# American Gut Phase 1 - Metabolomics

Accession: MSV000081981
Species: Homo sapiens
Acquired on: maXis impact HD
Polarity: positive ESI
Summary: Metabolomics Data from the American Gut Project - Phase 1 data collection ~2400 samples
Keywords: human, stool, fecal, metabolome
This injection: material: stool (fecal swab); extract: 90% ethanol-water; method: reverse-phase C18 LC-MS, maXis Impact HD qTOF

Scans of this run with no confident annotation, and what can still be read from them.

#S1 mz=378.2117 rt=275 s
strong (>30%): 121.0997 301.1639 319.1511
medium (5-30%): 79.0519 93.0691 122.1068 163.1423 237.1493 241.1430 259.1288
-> The ion is C17H32NO8+. A better scan would help confirm this.

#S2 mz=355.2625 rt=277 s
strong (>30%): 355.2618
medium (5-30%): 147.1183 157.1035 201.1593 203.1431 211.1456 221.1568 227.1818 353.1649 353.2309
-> Ion formula probably C24H35O2+. May be an in-source fragment.

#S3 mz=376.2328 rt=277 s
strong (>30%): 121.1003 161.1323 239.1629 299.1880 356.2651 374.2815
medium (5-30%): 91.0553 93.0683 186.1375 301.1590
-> Ion formula probably C18H34NO7+. A better scan would help confirm this.

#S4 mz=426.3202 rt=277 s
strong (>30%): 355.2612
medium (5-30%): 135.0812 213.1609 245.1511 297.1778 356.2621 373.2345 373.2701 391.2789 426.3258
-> [M+NH4]+ of C24H40O5; a weak lead is cholic acid, CC(CCC(=O)O)C1CCC2C3C(O)CC4CC(O)CCC4(C)C3CC(O)C12C or something close to it. Likely class: Steroids and steroid derivatives.

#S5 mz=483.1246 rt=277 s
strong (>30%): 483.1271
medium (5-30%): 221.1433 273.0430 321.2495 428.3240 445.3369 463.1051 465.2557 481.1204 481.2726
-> Ion formula probably C23H24NaO10+. Another ion of the same compound would help confirm this. Much of the strong signal is not assigned to this ion.

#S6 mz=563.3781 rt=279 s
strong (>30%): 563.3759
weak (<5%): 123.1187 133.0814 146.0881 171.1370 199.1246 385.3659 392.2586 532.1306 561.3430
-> Ion formula probably C27H56NaO10+. Another ion of the same compound would help confirm this.

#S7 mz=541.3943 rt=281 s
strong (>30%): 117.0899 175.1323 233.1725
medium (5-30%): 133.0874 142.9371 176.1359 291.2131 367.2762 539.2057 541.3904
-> [M+H]+ of C27H56O10, probably PPG (9), CC(O)COC(C)COC(C)COC(C)COC(C)COC(C)COC(C)COC(C)COC(C)CO.

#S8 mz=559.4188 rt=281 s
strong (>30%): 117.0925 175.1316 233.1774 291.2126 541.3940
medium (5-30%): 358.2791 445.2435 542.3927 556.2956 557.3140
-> Precursor loses NH3 to 542.3927. No formula scored well. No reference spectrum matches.

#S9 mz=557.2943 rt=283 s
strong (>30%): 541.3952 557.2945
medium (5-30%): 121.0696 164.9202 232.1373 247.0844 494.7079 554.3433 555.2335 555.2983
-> No formula scored well. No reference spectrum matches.

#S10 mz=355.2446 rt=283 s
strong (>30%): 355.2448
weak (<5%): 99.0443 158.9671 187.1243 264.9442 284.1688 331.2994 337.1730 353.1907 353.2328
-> Ion formula probably C18H36NaO5+. Another ion of the same compound would help confirm this.

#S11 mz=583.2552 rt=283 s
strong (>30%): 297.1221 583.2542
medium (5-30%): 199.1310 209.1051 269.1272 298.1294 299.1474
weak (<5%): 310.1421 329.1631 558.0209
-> Likely formula C33H34N4O6 ([M+H]+, ion C33H35N4O6+).

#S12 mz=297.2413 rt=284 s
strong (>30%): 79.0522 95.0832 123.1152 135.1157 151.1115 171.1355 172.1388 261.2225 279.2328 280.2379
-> By mass alone: 135.1157 C10H15+. No formula scored well. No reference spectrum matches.

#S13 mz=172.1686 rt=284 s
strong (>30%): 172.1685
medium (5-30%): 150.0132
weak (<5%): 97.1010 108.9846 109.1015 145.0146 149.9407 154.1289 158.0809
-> Ion formula probably C10H22NO+. A better scan would help confirm this.

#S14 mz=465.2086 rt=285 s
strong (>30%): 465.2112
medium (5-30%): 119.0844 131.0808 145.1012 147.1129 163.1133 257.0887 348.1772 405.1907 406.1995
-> Ion formula probably C22H34NaO9+. A better scan would help confirm this.

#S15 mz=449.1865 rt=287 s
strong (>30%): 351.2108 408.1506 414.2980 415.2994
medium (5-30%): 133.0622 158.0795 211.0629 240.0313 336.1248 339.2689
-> Precursor loses H3PO4 to 351.2108. No formula scored well. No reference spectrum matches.

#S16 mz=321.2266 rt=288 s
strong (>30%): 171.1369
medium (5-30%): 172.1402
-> [M+H]+ of C16H32O6, probably 2-[2-[2-(2-hydroxyethoxy)ethoxy]ethoxy]ethyl octanoate, CCCCCCCC(=O)OCCOCCOCCOCCO. Likely class: Fatty Acyls.
Possible structures for C16H32O6 [M+H]+ (probability): 2-[2-[2-(2-hydroxyethoxy)ethoxy]ethoxy]ethyl octanoate, CCCCCCCC(=O)OCCOCCOCCOCCO 80% | something else 20%

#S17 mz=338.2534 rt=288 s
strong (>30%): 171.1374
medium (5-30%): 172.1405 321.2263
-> Precursor loses NH3 to 321.2263. [M+NH4]+ of C16H32O6, probably 2-[2-[2-(2-hydroxyethoxy)ethoxy]ethoxy]ethyl octanoate, CCCCCCCC(=O)OCCOCCOCCOCCO. Likely class: Fatty Acyls.
Possible structures for C16H32O6 [M+NH4]+ (probability): 2-[2-[2-(2-hydroxyethoxy)ethoxy]ethoxy]ethyl octanoate, CCCCCCCC(=O)OCCOCCOCCOCCO 70% | CCCCC(CC)C(=O)OCCOCCOCCOCCO 4% | something else 26%

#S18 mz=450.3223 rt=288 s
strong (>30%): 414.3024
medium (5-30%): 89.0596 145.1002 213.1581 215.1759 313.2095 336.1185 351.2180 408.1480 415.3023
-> Precursor loses 2 H2O to 414.3024. Ion formula probably C26H44NO5+.

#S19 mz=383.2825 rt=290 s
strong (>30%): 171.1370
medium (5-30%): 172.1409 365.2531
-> Tentative formulas, best first: C23H35N4O+ (score 0.19, explains 59%); C20H39N4OS+ (score 0.10, explains 59%). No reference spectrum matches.

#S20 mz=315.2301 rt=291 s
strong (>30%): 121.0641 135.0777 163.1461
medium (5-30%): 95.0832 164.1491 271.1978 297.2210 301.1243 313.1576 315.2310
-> Ion formula probably C21H31O2+. Much of the strong signal is not assigned to this ion.

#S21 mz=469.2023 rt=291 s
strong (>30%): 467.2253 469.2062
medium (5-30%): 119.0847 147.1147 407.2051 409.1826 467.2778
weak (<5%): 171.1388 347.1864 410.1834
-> Ion formula probably C21H34NaO10+. A better scan would help confirm this.

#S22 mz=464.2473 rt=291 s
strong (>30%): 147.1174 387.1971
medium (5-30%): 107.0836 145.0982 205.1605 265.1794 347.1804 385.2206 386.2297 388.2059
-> Likely formula C21H34O10 ([M+NH4]+, ion C21H38NO10+). A better scan would help confirm this.

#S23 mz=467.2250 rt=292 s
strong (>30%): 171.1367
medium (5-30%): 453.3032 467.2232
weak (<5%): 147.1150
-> Ion formula probably C22H36NaO9+. A better scan would help confirm this.

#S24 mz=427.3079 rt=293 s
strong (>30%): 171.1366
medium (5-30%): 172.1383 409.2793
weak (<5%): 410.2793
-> Tentative formulas, best first: C24H43O6+ (score 0.13, explains 48%). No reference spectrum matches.

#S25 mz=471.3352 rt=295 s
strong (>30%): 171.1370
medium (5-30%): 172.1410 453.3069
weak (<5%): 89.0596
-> Tentative formulas, best first: C24H47N4O3S+ (score 0.11, explains 58%). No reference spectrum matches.

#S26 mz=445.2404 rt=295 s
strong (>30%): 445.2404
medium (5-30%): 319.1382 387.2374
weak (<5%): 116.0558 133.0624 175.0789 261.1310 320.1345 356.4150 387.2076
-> The ion is C20H38NaO9+. A better scan would help confirm this.

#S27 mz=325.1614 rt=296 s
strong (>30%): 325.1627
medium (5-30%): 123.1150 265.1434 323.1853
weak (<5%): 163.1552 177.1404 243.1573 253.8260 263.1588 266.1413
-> Ion formula probably C15H26NaO6+. A better scan would help confirm this.

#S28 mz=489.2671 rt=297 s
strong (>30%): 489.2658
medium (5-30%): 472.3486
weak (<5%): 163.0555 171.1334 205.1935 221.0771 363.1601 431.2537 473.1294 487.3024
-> Ion formula probably C22H42NaO10+. A better scan would help confirm this.

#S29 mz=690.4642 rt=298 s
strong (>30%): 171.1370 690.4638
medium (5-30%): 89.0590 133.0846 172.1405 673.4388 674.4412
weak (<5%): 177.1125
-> Precursor loses NH3 to 673.4388. [M+NH4]+ of C32H64O14, probably CCCCCCCC(=O)OCCOCCOCCOCCOCCOCCOCCOCCOCCOCCOCCOCCO. Likely class: Fatty Acyls.
Possible structures for C32H64O14 [M+NH4]+ (probability): CCCCCCCC(=O)OCCOCCOCCOCCOCCOCCOCCOCCOCCOCCOCCOCCO 78% | something else 22%

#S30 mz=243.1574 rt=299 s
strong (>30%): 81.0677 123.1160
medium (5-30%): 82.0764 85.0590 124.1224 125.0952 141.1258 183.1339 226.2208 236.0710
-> Likely formula C13H22O4 ([M+H]+, ion C13H23O4+). A better scan would help confirm this.
